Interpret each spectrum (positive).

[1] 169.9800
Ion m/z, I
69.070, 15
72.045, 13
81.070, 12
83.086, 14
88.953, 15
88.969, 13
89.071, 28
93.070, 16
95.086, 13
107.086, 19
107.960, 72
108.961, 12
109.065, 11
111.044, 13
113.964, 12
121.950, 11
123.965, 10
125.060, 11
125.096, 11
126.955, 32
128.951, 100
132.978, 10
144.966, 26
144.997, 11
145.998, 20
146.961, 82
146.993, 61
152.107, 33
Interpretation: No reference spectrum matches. No formula scored well. It comes off at 0.3 min.

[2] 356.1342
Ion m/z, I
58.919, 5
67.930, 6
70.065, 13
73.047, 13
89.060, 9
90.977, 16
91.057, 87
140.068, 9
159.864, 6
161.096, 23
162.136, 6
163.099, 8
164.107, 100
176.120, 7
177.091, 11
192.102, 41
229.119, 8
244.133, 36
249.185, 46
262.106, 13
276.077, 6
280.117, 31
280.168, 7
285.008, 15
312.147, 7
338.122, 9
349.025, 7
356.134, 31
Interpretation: Ion formula probably C14H23NNaO8+. This ion alone may not settle the call. Estimated probability 0.73. It comes off at 0.4 min.
Peak formulas, by exact mass: 70.065 C4H8N+ | 89.060 C4H9O2+ | 140.068 C5H11NNaO2+ | 161.096 C11H13O+ | 164.107 C10H14NO+ | 177.091 C11H13O2+ | 192.102 C11H14NO2+ | 229.119 C13H18NaO2+ | 338.122 C14H21NNaO7+ loss of H2O | 356.134 precursor

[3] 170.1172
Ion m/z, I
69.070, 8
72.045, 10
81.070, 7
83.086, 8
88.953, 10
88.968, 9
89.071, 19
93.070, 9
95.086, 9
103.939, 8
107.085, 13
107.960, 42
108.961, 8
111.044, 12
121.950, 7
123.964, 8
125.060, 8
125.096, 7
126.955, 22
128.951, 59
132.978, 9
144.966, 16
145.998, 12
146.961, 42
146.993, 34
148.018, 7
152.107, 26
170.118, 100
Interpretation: Ion formula probably C9H16NO2+. Some main peaks are unassigned, so the spectrum may be mixed. It comes off at 0.3 min.

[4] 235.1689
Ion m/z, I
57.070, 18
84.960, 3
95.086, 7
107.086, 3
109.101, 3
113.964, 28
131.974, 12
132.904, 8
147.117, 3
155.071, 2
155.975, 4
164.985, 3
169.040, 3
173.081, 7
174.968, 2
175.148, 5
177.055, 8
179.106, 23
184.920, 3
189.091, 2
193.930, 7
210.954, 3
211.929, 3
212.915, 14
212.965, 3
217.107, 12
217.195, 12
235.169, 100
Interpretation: Ion formula probably C15H23O2+. It comes off at 0.3 min.

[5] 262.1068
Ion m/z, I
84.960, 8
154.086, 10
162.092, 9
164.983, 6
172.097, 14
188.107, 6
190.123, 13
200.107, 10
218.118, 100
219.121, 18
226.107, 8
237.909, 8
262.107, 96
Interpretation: Likely formula C14H15NO4 ([M+H]+, ion C14H16NO4+). Estimated probability 0.85. It comes off at 0.4 min.
Peak formulas, by exact mass: 154.086 C8H12NO2+ | 162.092 C10H12NO+ | 188.107 C12H14NO+ loss of C2H2O3 | 190.123 C12H16NO+ loss of C2O3 | 200.107 C13H14NO+ loss of CH2O3 | 218.118 C13H16NO2+ loss of CO2 | 262.107 precursor
Candidates for C14H15NO4 [M+H]+, with the chance of each: C=C1CCn2c1cc1c(c2=O)COC(=O)C1(O)CC 49% | CCC1(C)C(=O)OCc2c1cc1n(c2=O)CCC1=O 6% | not listed 45%

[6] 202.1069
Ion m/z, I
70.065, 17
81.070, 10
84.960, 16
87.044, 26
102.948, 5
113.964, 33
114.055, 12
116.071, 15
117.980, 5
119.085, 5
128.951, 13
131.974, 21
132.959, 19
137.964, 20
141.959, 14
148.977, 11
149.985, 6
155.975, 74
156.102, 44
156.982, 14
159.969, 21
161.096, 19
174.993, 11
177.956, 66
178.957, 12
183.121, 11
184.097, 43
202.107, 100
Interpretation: Likely formula C9H15NO4 ([M+H]+, ion C9H16NO4+). Some main peaks are unassigned, so the spectrum may be mixed. It comes off at 0.3 min.

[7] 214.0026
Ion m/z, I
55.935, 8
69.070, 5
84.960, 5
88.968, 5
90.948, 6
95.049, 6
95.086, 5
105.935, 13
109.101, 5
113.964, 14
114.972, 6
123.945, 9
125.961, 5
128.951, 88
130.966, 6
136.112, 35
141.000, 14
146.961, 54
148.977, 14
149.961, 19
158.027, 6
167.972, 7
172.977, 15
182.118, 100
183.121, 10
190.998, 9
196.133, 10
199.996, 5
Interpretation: Reads as inorganic or metal-containing ion. Estimated probability 0.80. It comes off at 0.3 min.

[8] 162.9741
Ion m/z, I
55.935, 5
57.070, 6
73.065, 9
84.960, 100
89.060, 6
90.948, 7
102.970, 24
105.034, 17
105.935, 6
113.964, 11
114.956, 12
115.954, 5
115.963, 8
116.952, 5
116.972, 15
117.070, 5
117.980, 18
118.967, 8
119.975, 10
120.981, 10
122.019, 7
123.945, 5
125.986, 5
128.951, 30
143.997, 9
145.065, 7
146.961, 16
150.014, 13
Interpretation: Reads as inorganic or metal-containing ion. Estimated probability 0.80. It comes off at 0.3 min.

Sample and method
Instrument: Q Exactive
Run type: standard
Material: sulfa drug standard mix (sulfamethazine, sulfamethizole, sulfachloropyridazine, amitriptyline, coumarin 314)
Title: ONR RatStudy
Accession: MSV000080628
